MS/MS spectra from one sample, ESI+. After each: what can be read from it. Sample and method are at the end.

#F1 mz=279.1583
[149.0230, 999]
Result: [M+H]+ of C16H22O4; a weak lead is Dibutyl phthalate, CCCCOC(=O)c1ccccc1C(=O)OCCCC or something close to it. Class: Benzene and substituted derivatives. Estimated probability 0.52. Elutes at 5.2 min.
Structure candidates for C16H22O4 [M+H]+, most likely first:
- Dibutyl phthalate, CCCCOC(=O)c1ccccc1C(=O)OCCCC: 52%
- Diisobutyl phthalate, CC(C)COC(=O)c1ccccc1C(=O)OCC(C)C: 7%
- MEHP, CCCCC(CC)COC(=O)c1ccccc1C(=O)O: 5%
- something else: 36%

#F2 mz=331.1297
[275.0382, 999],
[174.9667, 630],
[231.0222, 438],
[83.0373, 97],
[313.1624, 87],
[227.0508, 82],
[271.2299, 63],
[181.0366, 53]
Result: Best ion formula, uncertain: C18H15N6O+. Possibly formed in the source. Some main peaks are unassigned, so the spectrum may be mixed. Elutes at 4.7 min.

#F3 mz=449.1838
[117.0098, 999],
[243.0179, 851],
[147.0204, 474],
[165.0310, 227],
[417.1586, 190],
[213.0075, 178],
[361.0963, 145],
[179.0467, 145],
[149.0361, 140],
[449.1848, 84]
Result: Neutral losses: CH4O to 417.1586. Best ion formula, uncertain: C20H35O7P2+. Estimated probability 0.58. Elutes at 6.4 min.

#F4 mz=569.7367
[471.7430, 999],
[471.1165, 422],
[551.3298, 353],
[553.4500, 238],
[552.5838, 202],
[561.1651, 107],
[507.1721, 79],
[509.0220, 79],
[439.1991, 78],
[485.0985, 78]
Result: Likely inorganic or metal-containing ion. This scan alone may not settle the call. Estimated probability 0.75. Elutes at 3.6 min.

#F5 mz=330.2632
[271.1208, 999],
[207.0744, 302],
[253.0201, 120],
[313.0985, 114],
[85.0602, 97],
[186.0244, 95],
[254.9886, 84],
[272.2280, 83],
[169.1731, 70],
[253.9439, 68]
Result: Best ion formula, uncertain: C18H36NO4+. Some main peaks are unassigned, so the spectrum may be mixed. Elutes at 3.7 min.

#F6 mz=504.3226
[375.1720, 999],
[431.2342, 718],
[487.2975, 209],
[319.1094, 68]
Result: Neutral losses: NH3 to 487.2975. Best ion formula, uncertain: C29H47NO4P+. Estimated probability 0.59. Elutes at 4.9 min.
Structure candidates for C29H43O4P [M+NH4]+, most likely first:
- CC(C)(C)c1cc2c(c(C(C)(C)C)c1)OP(=O)(O)Oc1c(cc(C(C)(C)C)cc1C(C)(C)C)C2: 47%
- something else: 53%

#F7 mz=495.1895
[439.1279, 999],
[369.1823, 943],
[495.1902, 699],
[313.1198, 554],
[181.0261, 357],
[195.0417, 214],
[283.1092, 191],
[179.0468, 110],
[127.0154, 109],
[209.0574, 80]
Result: Neutral losses: C4H8 to 439.1279. Tentative formulas, best first: C21H37O9P2+, score 0.84. The first would be C21H36O9P2 as [M+H]+. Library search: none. Elutes at 4.2 min.

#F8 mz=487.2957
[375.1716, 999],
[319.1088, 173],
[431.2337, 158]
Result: Neutral losses: C4H8 to 431.2337. Tentatively CC(C)(C)c1cc2c(c(C(C)(C)C)c1)OP(=O)(O)Oc1c(cc(C(C)(C)C)cc1C(C)(C)C)C2 (C29H43O4P, [M+H]+). Class: Organic phosphoric acids and derivatives. Estimated probability 0.54. Elutes at 6.3 min.
Structure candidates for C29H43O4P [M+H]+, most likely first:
- CC(C)(C)c1cc2c(c(C(C)(C)C)c1)OP(=O)(O)Oc1c(cc(C(C)(C)C)cc1C(C)(C)C)C2: 54%
- CC(C)(C)c1ccc2c(C(C)(C)C)c1Cc1c(C(C)(C)C)ccc(c1C(C)(C)C)OP(=O)(O)O2: 4%
- COP1(=O)Oc2c(cc(C(C)(C)C)cc2C(C)(C)C)-c2cc(C(C)(C)C)cc(C(C)(C)C)c2O1: 4%
- CC(C)(C)c1cc2c(c(C(C)(C)C)c1)Cc1c(cc(C(C)(C)C)cc1C(C)(C)C)OP(=O)(O)O2: 4%
- something else: 34%

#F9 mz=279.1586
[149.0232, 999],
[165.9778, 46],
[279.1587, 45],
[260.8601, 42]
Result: [M+H]+ of C16H22O4; a weak lead is Dibutyl phthalate, CCCCOC(=O)c1ccccc1C(=O)OCCCC or something close to it. Class: Benzene and substituted derivatives. Estimated probability 0.51. Elutes at 3.8 min.
Structure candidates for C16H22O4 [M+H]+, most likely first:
- Dibutyl phthalate, CCCCOC(=O)c1ccccc1C(=O)OCCCC: 51%
- Diisobutyl phthalate, CC(C)COC(=O)c1ccccc1C(=O)OCC(C)C: 7%
- MEHP, CCCCC(CC)COC(=O)c1ccccc1C(=O)O: 5%
- something else: 37%

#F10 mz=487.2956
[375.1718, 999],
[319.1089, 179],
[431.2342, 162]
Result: Neutral losses: C4H8 to 431.2342. Tentatively CC(C)(C)c1cc2c(c(C(C)(C)C)c1)OP(=O)(O)Oc1c(cc(C(C)(C)C)cc1C(C)(C)C)C2 (C29H43O4P, [M+H]+). Class: Organic phosphoric acids and derivatives. Estimated probability 0.54. Elutes at 5.8 min.
Structure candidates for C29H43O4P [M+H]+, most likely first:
- CC(C)(C)c1cc2c(c(C(C)(C)C)c1)OP(=O)(O)Oc1c(cc(C(C)(C)C)cc1C(C)(C)C)C2: 54%
- CC(C)(C)c1ccc2c(C(C)(C)C)c1Cc1c(C(C)(C)C)ccc(c1C(C)(C)C)OP(=O)(O)O2: 4%
- COP1(=O)Oc2c(cc(C(C)(C)C)cc2C(C)(C)C)-c2cc(C(C)(C)C)cc(C(C)(C)C)c2O1: 4%
- CC(C)(C)c1cc2c(c(C(C)(C)C)c1)Cc1c(cc(C(C)(C)C)cc1C(C)(C)C)OP(=O)(O)O2: 4%
- something else: 34%

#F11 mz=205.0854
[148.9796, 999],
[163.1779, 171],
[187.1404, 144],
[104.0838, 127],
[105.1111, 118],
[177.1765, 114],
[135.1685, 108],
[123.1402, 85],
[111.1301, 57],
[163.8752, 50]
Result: Best ion formula, uncertain: C12H13O3+. This scan alone may not settle the call. Some main peaks are unassigned, so the spectrum may be mixed. Elutes at 4.7 min.

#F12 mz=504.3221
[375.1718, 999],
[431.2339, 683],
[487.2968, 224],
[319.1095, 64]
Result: Neutral losses: NH3 to 487.2968. Best ion formula, uncertain: C29H47NO4P+. Estimated probability 0.59. Elutes at 6.3 min.
Structure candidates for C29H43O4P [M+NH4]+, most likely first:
- CC(C)(C)c1cc2c(c(C(C)(C)C)c1)OP(=O)(O)Oc1c(cc(C(C)(C)C)cc1C(C)(C)C)C2: 47%
- something else: 53%

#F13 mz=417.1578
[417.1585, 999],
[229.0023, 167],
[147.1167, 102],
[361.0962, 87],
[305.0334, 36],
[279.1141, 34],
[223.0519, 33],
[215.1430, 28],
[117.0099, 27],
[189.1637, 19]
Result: Neutral losses: C4H8 to 361.0962. [M+H]+ of C19H30O6P2; a weak lead is CC(C)(C)c1ccc(OP2OCC3(COP(O)OC3)CO2)c(C(C)(C)C)c1 or something close to it. Estimated probability 0.51. Elutes at 6.5 min.
Structure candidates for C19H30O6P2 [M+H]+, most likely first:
- CC(C)(C)c1ccc(OP2OCC3(COP(O)OC3)CO2)c(C(C)(C)C)c1: 35%
- something else: 65%

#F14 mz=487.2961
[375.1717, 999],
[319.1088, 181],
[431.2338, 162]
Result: Neutral losses: C4H8 to 431.2338. Tentatively CC(C)(C)c1cc2c(c(C(C)(C)C)c1)OP(=O)(O)Oc1c(cc(C(C)(C)C)cc1C(C)(C)C)C2 (C29H43O4P, [M+H]+). Class: Organic phosphoric acids and derivatives. Estimated probability 0.54. Elutes at 4.9 min.
Structure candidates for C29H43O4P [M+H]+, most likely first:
- CC(C)(C)c1cc2c(c(C(C)(C)C)c1)OP(=O)(O)Oc1c(cc(C(C)(C)C)cc1C(C)(C)C)C2: 54%
- CC(C)(C)c1ccc2c(C(C)(C)C)c1Cc1c(C(C)(C)C)ccc(c1C(C)(C)C)OP(=O)(O)O2: 4%
- COP1(=O)Oc2c(cc(C(C)(C)C)cc2C(C)(C)C)-c2cc(C(C)(C)C)cc(C(C)(C)C)c2O1: 4%
- CC(C)(C)c1cc2c(c(C(C)(C)C)c1)Cc1c(cc(C(C)(C)C)cc1C(C)(C)C)OP(=O)(O)O2: 4%
- something else: 34%

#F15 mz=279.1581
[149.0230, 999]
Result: [M+H]+ of C16H22O4; a weak lead is Dibutyl phthalate, CCCCOC(=O)c1ccccc1C(=O)OCCCC or something close to it. Class: Benzene and substituted derivatives. Estimated probability 0.52. Elutes at 5.7 min.
Structure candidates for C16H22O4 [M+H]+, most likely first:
- Dibutyl phthalate, CCCCOC(=O)c1ccccc1C(=O)OCCCC: 52%
- Diisobutyl phthalate, CC(C)COC(=O)c1ccccc1C(=O)OCC(C)C: 7%
- MEHP, CCCCC(CC)COC(=O)c1ccccc1C(=O)O: 5%
- something else: 36%

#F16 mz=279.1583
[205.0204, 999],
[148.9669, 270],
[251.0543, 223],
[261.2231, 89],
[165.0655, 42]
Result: Composition C16H23O4+; not identified further. This scan alone may not settle the call. Some main peaks are unassigned, so the spectrum may be mixed. Elutes at 4.6 min.

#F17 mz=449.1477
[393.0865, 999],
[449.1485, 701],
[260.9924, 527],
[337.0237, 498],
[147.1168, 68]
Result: Neutral losses: C4H8 to 393.0865. Low-mass fragments fit 147.1168 C11H15+. No confident formula. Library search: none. Elutes at 4.9 min.

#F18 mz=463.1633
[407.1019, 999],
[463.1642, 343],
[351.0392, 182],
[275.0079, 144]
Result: Neutral losses: C4H8 to 407.1019. Tentative formulas, best first: C21H27N4O6S+, score 0.52; C29H23N2O4+, score 0.29. The first would be C21H26N4O6S as [M+H]+. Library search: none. Elutes at 4.3 min.

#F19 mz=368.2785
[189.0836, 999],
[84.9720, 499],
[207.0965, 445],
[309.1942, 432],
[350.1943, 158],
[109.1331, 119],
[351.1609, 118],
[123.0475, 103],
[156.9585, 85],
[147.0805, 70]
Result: Best ion formula, uncertain: C21H38NO4+. Some main peaks are unassigned, so the spectrum may be mixed. Elutes at 4.0 min.

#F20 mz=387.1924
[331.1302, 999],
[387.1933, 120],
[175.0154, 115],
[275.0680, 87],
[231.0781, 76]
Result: Neutral losses: C4H8 to 331.1302. Tentative formulas, best first: C19H32O6P+, score 0.35. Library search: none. Elutes at 4.4 min.

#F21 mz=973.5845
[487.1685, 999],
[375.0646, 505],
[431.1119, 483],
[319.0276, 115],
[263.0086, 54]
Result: Best ion formula, uncertain: C58H87O8P2+. This scan alone may not settle the call. Estimated probability 0.82. Elutes at 5.8 min.
Structure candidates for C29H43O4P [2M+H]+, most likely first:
- CC(C)(C)c1cc2c(c(C(C)(C)C)c1)OP(=O)(O)Oc1c(cc(C(C)(C)C)cc1C(C)(C)C)C2: 30%
- something else: 70%

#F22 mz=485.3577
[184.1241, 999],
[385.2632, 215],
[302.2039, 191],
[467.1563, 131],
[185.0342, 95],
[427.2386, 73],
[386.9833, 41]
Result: Likely formula C26H48N2O6 ([M+H]+, ion C26H49N2O6+). This scan alone may not settle the call. Estimated probability 0.84. Elutes at 3.5 min.
Structure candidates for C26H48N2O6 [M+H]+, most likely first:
- CC1(C)CC(OC(=O)CCC(=O)OC2CC(C)(C)N(CCO)C(C)(C)C2)CC(C)(C)N1CCO: 40%
- CCON1C(C)(C)CC(OC(=O)CCC(=O)OC2CC(C)(C)N(OCC)C(C)(C)C2)CC1(C)C: 4%
- something else: 56%

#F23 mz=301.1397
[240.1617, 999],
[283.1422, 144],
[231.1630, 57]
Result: Composition C16H22NaO4+; not identified further. This ion alone may not settle the call. Elutes at 6.2 min.

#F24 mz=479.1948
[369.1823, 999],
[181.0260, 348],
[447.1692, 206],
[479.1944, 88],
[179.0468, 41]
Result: Neutral losses: CH4O to 447.1692. Tentative formulas, best first: C21H37O8P2+, score 0.40. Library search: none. Elutes at 5.4 min.

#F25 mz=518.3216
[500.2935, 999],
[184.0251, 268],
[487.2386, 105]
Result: Composition C26H49NO7P+; not identified further. This scan alone may not settle the call. Elutes at 6.1 min.

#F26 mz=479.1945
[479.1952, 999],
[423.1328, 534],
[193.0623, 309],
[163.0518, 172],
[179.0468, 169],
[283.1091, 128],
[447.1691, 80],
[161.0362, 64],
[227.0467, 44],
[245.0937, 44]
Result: Neutral losses: CH4O to 447.1691, C4H8 to 423.1328. Best ion formula, uncertain: C21H37O8P2+. Estimated probability 0.58. Elutes at 6.1 min.

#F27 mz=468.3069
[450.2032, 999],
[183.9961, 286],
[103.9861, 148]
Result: Best ion formula, uncertain: C22H47NO7P+. This scan alone may not settle the call. Some main peaks are unassigned, so the spectrum may be mixed. Elutes at 6.3 min.

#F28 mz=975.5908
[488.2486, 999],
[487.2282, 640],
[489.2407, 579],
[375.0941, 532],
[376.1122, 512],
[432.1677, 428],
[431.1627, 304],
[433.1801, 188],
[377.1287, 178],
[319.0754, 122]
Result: Best ion formula, uncertain: C58H87O8P2+. What was isolated is the M+2 isotope of that ion. Estimated probability 0.74. Elutes at 6.0 min.

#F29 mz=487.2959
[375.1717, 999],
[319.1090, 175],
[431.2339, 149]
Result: Neutral losses: C4H8 to 431.2339. Tentatively CC(C)(C)c1cc2c(c(C(C)(C)C)c1)OP(=O)(O)Oc1c(cc(C(C)(C)C)cc1C(C)(C)C)C2 (C29H43O4P, [M+H]+). Class: Organic phosphoric acids and derivatives. Estimated probability 0.54. Elutes at 5.5 min.
Structure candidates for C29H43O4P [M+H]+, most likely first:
- CC(C)(C)c1cc2c(c(C(C)(C)C)c1)OP(=O)(O)Oc1c(cc(C(C)(C)C)cc1C(C)(C)C)C2: 54%
- CC(C)(C)c1ccc2c(C(C)(C)C)c1Cc1c(C(C)(C)C)ccc(c1C(C)(C)C)OP(=O)(O)O2: 4%
- COP1(=O)Oc2c(cc(C(C)(C)C)cc2C(C)(C)C)-c2cc(C(C)(C)C)cc(C(C)(C)C)c2O1: 4%
- CC(C)(C)c1cc2c(c(C(C)(C)C)c1)Cc1c(cc(C(C)(C)C)cc1C(C)(C)C)OP(=O)(O)O2: 4%
- something else: 34%

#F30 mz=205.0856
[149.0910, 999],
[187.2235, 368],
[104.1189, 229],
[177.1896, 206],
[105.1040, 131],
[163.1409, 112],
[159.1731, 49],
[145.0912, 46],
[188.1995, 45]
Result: Best ion formula, uncertain: C12H13O3+. This scan alone may not settle the call. Some main peaks are unassigned, so the spectrum may be mixed. Elutes at 3.8 min.

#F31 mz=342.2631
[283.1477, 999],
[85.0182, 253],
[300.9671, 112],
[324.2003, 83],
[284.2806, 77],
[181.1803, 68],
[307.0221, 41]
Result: Composition C19H36NO4+; not identified further. This scan alone may not settle the call. Some main peaks are unassigned, so the spectrum may be mixed. Elutes at 4.1 min.

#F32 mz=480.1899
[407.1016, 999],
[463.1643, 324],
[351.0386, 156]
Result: Neutral losses: NH3 to 463.1643. No confident formula. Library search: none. Elutes at 4.4 min.

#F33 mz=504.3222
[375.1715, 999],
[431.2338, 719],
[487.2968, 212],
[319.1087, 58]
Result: Neutral losses: NH3 to 487.2968. Best ion formula, uncertain: C29H47NO4P+. Estimated probability 0.59. Elutes at 5.3 min.
Structure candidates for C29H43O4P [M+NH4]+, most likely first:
- CC(C)(C)c1cc2c(c(C(C)(C)C)c1)OP(=O)(O)Oc1c(cc(C(C)(C)C)cc1C(C)(C)C)C2: 47%
- something else: 53%

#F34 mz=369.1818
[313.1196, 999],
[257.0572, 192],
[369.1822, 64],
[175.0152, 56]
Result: Neutral losses: C4H8 to 313.1196. Tentative formulas, best first: C19H30O5P+, score 0.59. The first would be C19H29O5P as [M+H]+. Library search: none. Elutes at 4.7 min.

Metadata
Species: Homo sapiens
MS platform: LTQ Velos ETD
Material: blood plasma
Clinical group: undiagnosed disease network participant (proband or relative)
Method: LC-MS/MS lipidomics positive mode
Dataset: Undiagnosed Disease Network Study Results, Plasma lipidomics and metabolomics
